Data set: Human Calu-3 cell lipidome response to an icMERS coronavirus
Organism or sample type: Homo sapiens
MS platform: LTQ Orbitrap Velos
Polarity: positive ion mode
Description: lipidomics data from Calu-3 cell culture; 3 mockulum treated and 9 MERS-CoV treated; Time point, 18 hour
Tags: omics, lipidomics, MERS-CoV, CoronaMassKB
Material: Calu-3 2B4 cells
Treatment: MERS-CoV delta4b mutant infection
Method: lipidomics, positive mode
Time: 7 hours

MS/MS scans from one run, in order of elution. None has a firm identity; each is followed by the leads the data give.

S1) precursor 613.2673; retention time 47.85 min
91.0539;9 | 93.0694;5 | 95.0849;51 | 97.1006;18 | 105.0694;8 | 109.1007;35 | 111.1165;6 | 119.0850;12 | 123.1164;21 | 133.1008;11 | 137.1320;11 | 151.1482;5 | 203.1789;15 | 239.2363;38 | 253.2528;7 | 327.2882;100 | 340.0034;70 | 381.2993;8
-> Candidate ion formulas, none certain: C27H41N4O12+ (97% of fragment height). Fragments with one fitting formula: 123.1164 C9H15+, 119.0850 C9H11+, 109.1007 C8H13+, 97.1006 C7H13+, 95.0849 C7H11+.

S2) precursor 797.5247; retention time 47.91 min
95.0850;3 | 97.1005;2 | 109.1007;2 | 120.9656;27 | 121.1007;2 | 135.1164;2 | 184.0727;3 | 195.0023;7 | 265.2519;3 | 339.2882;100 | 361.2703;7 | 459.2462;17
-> Fragments: 459.2462 C21H41NaO7P+, 339.2882 C21H39O3+. Tentative composition C42H79NaO10P+.

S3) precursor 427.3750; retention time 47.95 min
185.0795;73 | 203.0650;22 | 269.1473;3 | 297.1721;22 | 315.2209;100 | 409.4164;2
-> Tentative composition C26H51O4+. Some main peaks are unassigned, so the spectrum may be mixed.

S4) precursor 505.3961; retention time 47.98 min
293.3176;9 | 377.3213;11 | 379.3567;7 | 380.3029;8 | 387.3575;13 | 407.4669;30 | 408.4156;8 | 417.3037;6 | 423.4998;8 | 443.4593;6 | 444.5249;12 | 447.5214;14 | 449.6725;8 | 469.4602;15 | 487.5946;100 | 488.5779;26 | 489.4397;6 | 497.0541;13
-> Tentative composition C30H53N2O4+. A better scan would help confirm this.

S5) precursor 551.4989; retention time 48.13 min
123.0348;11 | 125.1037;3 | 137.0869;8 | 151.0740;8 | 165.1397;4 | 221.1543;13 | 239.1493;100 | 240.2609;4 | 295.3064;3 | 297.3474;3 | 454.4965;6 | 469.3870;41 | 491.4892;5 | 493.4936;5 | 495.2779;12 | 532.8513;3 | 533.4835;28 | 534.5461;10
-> The ion is C35H67O4+. A better scan would help confirm this.

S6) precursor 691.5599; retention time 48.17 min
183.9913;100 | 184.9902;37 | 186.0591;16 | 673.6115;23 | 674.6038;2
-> Reads as inorganic or metal-containing ion. A better scan would help confirm this.

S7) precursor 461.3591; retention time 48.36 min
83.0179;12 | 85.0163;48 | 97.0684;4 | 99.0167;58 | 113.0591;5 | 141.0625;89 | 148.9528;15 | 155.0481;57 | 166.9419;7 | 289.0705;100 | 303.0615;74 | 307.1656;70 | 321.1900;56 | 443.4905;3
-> The ion is C29H49O4+. A better scan would help confirm this. Some main peaks are unassigned, so the spectrum may be mixed.

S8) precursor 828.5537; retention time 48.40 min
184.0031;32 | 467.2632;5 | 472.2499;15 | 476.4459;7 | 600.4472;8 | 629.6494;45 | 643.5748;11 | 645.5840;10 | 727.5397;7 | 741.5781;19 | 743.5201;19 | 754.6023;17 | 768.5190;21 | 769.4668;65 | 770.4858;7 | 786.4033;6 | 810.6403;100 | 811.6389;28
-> Tentative composition C41H83NO13P+. Another ion of the same compound would help confirm this.

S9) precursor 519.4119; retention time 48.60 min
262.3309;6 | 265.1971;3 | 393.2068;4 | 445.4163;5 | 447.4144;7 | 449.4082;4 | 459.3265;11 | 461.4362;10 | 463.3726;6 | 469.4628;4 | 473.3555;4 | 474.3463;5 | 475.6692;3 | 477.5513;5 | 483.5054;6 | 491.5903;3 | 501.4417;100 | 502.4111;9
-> Tentative composition C31H55N2O4+. A better scan would help confirm this.

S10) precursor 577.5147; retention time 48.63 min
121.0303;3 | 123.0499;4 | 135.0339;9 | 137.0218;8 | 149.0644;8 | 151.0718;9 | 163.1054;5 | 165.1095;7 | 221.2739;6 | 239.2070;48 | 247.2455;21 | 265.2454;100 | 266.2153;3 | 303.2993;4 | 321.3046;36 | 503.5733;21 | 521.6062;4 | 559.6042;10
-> Tentative composition C37H69O4+.

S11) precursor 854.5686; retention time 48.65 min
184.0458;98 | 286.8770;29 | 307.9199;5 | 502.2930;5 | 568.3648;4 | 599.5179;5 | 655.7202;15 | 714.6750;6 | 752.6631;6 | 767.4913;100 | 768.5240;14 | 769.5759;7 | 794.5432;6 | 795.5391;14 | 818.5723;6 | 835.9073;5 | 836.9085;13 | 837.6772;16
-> Tentative composition C43H85NO13P+. A better scan would help confirm this.

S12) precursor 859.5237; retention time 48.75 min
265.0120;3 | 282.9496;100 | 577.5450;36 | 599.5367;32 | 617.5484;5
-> Tentative composition C43H81NaO13P+. A better scan would help confirm this.

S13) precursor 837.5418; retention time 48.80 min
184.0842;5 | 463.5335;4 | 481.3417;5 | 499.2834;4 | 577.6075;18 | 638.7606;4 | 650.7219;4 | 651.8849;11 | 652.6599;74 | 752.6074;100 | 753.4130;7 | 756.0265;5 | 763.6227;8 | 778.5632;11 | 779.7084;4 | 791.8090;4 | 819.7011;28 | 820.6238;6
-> Tentative composition C43H82O13P+. Another ion of the same compound would help confirm this. Some main peaks are unassigned, so the spectrum may be mixed.

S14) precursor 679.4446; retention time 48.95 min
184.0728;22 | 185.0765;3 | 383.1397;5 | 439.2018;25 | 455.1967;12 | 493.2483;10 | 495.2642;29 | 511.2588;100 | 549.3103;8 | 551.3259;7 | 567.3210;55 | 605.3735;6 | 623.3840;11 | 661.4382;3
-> Tentative composition C42H64O5P+.
Structure candidates for C42H63O5P [M+H]+, most likely first: CC(C)(C)c1ccc(OP(=O)(Oc2ccc(C(C)(C)C)cc2C(C)(C)C)Oc2ccc(C(C)(C)CO)cc2C(C)(C)C)c(C(C)(C)C)c1 (in silico), p=0.14 | something else, p=0.86

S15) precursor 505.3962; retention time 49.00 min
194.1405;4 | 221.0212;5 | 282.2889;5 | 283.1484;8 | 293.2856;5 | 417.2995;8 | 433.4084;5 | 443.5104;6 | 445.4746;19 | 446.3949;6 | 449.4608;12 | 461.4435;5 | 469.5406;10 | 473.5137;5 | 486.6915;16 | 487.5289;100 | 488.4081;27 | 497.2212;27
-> Reads as siloxane background ion. A better scan would help confirm this.
